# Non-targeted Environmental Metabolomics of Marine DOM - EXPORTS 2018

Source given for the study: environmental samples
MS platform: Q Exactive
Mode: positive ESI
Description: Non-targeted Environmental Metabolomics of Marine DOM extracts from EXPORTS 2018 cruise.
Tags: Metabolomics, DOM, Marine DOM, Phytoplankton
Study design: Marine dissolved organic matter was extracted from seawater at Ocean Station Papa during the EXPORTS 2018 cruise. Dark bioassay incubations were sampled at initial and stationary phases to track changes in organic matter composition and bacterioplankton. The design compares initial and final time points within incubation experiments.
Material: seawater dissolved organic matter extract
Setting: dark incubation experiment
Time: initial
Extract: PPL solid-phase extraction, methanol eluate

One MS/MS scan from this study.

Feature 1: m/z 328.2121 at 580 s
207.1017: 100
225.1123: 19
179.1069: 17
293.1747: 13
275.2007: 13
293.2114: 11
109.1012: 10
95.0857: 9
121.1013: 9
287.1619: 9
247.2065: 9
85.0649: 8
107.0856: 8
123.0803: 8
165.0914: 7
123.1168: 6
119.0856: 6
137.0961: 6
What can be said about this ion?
Losses from the precursor: H2O + NH3 to 293.1747. Main product ions: 225.1123 C12H17O4+, 179.1069 C11H15O2+. Likely formula C17H26O5 ([M+NH4]+, ion C17H30NO5+). Some main peaks are unassigned, so the spectrum may be mixed.
